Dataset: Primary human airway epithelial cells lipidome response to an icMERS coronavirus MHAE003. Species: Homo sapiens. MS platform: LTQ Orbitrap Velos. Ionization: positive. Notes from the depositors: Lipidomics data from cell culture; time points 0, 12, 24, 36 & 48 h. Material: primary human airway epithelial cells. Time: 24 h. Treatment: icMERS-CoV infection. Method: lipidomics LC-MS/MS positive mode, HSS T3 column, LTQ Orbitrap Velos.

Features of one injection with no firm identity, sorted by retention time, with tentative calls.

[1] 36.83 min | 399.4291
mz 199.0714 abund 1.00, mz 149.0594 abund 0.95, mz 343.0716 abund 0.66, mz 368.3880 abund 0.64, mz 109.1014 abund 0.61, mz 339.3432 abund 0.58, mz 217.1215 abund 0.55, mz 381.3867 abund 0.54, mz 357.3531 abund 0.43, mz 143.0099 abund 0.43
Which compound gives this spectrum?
Losses from the precursor: CH5N to 368.3880. By mass alone: 109.1014 C8H13+. No formula scored well. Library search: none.

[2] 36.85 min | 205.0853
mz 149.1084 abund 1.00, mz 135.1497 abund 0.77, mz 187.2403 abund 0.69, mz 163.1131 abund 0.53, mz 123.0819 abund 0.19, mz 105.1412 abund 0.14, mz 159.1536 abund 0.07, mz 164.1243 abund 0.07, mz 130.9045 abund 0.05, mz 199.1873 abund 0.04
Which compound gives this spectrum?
Ion formula probably C12H13O3+. A better scan would help confirm this. Much of the strong signal is not assigned to this ion.

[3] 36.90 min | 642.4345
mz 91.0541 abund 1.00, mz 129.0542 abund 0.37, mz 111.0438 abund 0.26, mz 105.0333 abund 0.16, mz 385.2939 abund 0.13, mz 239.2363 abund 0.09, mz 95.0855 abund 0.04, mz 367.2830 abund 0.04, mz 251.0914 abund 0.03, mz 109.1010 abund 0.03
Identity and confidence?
Peaks explained: 385.2939 C22H41O5+, 239.2363 C16H31O+, 129.0542 C6H9O3+, 111.0438 C6H7O2+, 105.0333 C7H5O+, 91.0541 C7H7+. Likely formula C38H56O7 ([M+NH4]+, ion C38H60NO7+). Estimated probability 0.82.

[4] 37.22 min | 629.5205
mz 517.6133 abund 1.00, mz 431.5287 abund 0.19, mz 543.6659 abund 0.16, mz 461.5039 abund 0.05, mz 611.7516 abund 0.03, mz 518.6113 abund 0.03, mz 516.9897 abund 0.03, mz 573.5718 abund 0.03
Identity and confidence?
Likely inorganic or metal-containing ion. A better scan would help confirm this. Estimated probability 0.78.

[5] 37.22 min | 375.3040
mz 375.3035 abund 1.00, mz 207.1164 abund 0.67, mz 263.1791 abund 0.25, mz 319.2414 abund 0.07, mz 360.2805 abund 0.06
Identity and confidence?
Losses from the precursor: C4H8 to 319.2414. Main product ions: 319.2414 C24H31+, 263.1791 C20H23+, 207.1164 C16H15+. Ion formula probably C28H39+. Estimated probability 0.75.

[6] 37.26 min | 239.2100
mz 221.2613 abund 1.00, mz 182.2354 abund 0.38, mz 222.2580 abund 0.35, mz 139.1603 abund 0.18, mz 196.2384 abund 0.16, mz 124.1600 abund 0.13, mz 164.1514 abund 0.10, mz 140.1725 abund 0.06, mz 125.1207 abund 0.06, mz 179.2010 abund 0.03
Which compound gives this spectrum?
Composition C14H27N2O+; not identified further. A better scan would help confirm this. Much of the strong signal is not assigned to this ion.

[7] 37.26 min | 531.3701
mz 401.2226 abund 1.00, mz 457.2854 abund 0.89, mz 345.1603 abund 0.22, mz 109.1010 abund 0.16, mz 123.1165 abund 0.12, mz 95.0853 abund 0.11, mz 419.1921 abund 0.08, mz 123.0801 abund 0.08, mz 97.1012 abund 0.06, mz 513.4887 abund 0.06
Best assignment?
By mass alone: 123.1165 C9H15+, 109.1010 C8H13+, 95.0853 C7H11+. No formula scored well. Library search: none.

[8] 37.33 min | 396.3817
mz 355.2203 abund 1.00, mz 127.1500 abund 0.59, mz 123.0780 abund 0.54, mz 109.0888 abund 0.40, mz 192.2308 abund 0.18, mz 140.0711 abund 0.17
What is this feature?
Composition C25H50NO2+; not identified further. A better scan would help confirm this. Much of the strong signal is not assigned to this ion.

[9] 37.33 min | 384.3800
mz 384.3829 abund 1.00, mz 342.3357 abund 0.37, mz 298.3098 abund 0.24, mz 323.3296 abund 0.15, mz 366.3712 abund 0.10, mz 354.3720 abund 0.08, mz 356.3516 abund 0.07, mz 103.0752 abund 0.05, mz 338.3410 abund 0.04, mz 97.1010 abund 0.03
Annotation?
Losses from the precursor: H2O to 366.3712, CH2O to 354.3720, C3H6 to 342.3357. Main product ions: 366.3712 C24H48NO+, 356.3516 C22H46NO2+, 354.3720 C23H48NO+, 342.3357 C21H44NO2+, 323.3296 C22H43O+, 298.3098 C19H40NO+. Ion formula probably C24H50NO2+. Estimated probability 0.79.

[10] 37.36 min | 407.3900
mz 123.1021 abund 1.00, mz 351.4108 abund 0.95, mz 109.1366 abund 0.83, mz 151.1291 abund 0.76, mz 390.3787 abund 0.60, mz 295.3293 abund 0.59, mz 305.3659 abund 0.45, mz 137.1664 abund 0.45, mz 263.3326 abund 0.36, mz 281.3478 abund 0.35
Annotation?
Composition C27H51O2+; not identified further. A better scan would help confirm this. Much of the strong signal is not assigned to this ion.

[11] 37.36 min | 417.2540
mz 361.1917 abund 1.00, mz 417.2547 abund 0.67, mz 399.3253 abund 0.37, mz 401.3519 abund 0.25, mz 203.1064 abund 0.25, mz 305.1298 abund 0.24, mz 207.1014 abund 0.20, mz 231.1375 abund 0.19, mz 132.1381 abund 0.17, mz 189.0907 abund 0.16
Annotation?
Losses from the precursor: C4H8 to 361.1917. By mass alone: 132.1381 C7H18NO+. No formula scored well. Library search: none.

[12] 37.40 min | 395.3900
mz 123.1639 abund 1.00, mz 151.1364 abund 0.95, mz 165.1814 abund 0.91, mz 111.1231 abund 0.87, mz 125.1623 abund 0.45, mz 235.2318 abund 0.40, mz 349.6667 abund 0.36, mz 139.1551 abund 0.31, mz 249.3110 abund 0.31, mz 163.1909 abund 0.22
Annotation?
Composition C26H51O2+; not identified further. A better scan would help confirm this. Much of the strong signal is not assigned to this ion.

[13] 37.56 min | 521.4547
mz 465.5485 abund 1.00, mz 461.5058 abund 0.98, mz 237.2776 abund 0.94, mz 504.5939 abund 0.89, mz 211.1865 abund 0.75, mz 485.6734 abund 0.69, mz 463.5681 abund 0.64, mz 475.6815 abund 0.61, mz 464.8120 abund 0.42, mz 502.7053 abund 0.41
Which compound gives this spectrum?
Composition C33H61O4+; not identified further. A better scan would help confirm this.

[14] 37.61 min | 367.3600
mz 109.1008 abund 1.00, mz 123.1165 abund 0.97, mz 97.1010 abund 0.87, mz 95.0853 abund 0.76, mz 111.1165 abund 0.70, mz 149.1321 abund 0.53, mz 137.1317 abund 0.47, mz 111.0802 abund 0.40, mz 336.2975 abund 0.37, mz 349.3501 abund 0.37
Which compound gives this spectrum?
Losses from the precursor: H2O to 349.3501. By mass alone: 123.1165 C9H15+, 109.1008 C8H13+, 97.1010 C7H13+. No formula scored well. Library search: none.

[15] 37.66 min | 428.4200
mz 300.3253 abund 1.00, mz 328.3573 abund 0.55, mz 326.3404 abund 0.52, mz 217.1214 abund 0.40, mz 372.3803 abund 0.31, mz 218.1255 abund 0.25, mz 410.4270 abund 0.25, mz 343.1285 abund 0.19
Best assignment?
Candidate ion formulas, none certain: C25H54N3O2+ 0.16. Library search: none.

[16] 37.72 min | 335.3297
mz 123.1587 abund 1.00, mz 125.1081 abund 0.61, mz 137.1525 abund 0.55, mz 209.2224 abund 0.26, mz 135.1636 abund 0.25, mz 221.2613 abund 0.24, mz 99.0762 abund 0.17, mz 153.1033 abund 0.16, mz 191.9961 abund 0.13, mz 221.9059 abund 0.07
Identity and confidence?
Composition C23H43O+; not identified further. A better scan would help confirm this. Much of the strong signal is not assigned to this ion.

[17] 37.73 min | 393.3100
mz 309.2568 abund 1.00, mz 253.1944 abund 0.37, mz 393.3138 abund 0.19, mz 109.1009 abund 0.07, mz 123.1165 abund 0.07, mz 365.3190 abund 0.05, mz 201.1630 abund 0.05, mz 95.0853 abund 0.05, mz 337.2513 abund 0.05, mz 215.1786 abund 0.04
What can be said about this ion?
By mass alone: 123.1165 C9H15+, 109.1009 C8H13+. Candidate ion formulas, none certain: C23H41N2O3+ 0.15. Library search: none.

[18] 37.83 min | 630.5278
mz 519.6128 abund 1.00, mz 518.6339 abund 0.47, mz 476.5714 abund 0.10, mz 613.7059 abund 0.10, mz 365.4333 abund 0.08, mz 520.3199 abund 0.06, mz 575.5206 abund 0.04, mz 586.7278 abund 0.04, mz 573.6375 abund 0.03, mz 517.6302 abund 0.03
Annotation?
Likely inorganic or metal-containing ion. A better scan would help confirm this. Estimated probability 0.78.

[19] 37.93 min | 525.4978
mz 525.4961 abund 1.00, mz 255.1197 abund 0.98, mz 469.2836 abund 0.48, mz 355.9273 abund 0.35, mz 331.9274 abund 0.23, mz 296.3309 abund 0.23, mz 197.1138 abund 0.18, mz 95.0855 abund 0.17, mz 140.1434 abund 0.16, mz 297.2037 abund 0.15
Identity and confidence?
By mass alone: 140.1434 C9H18N+, 95.0855 C7H11+. No formula scored well. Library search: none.

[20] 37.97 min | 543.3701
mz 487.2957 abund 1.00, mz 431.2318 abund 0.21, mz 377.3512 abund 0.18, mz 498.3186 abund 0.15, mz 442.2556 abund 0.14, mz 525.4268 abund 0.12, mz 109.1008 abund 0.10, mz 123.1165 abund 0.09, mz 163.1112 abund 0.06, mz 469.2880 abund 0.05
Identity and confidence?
By mass alone: 123.1165 C9H15+, 109.1008 C8H13+. No formula scored well. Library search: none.

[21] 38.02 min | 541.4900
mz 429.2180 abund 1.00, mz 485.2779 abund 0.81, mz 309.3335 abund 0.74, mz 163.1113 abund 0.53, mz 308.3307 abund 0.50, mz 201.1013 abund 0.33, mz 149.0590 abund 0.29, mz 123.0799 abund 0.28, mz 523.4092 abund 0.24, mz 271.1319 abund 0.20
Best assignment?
No formula scored well. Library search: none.

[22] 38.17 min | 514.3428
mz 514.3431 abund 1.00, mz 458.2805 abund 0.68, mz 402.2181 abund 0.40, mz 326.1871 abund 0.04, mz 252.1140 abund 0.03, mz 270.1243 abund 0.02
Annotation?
Losses from the precursor: C4H8 to 458.2805. Candidate ion formulas, none certain: C31H49NO3P+ 0.14. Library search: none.

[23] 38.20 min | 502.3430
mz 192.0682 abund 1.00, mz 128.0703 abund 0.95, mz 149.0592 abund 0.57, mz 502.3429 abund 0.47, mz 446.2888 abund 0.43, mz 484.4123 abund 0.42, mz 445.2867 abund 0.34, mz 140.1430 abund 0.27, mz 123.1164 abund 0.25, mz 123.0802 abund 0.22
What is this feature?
By mass alone: 140.1430 C9H18N+, 123.1164 C9H15+. No formula scored well. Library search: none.

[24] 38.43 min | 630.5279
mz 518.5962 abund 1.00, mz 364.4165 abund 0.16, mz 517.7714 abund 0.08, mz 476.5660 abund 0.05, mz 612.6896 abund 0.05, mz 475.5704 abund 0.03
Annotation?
Likely inorganic or metal-containing ion. A better scan would help confirm this. Estimated probability 0.78.

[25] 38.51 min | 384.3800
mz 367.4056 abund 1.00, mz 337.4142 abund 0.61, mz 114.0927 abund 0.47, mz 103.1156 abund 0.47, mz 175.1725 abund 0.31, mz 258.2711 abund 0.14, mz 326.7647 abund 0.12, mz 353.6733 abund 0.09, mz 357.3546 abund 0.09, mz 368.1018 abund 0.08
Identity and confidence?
Ion formula probably C24H50NO2+. A better scan would help confirm this. Much of the strong signal is not assigned to this ion.

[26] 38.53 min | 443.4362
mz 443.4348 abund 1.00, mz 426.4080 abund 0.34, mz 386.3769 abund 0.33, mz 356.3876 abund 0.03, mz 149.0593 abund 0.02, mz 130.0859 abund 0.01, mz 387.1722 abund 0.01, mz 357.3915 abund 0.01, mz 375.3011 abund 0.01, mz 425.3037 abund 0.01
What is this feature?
Losses from the precursor: NH3 to 426.4080. Candidate ion formulas, none certain: C30H55N2+ 0.71. If right, neutral C30H54N2, [M+H]+. Under C30H55N2+: main product ions: 426.4080 C30H52N+, 386.3769 C27H48N+. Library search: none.

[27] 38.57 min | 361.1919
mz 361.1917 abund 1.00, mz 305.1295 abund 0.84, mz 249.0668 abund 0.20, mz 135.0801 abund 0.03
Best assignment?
Losses from the precursor: C4H8 to 305.1295. Fragments: 305.1295 C17H22O3P+, 249.0668 C13H14O3P+. Likely formula C21H29O3P ([M+H]+, ion C21H30O3P+). Estimated probability 0.70.
Ranked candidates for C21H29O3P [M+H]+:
CC(C)(C)c1ccc(OP(C)(=O)Oc2ccc(C(C)(C)C)cc2)cc1 0.20
CC(C)(C)c1ccccc1OP(C)(=O)Oc1ccccc1C(C)(C)C (in silico) 0.04
not listed 0.76

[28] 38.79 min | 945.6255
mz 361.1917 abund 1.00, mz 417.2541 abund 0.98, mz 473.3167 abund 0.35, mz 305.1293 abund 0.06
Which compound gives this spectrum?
Ion formula probably C58H91O6P2+. Estimated probability 0.65.
Ranked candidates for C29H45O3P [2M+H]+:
bis(2,4-ditert-butylphenyl) methyl phosphite, COP(Oc1ccc(C(C)(C)C)cc1C(C)(C)C)Oc1ccc(C(C)(C)C)cc1C(C)(C)C 0.29
CC(C)(C)c1ccc(OP(C)(=O)Oc2ccc(C(C)(C)C)cc2C(C)(C)C)c(C(C)(C)C)c1 0.11
not listed 0.60

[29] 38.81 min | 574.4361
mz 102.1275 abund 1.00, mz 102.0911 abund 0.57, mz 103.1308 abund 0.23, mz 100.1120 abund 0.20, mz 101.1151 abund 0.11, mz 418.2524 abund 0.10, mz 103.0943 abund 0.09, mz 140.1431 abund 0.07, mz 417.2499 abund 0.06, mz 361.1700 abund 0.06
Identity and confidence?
By mass alone: 140.1431 C9H18N+, 102.1275 C6H16N+, 100.1120 C6H14N+. No formula scored well. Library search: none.

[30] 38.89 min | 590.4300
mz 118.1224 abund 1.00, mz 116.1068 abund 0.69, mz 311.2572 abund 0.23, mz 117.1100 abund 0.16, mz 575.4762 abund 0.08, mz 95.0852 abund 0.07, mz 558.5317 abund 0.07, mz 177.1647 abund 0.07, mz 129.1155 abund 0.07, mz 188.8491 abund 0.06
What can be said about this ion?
By mass alone: 118.1224 C6H16NO+, 95.0852 C7H11+. No formula scored well. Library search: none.
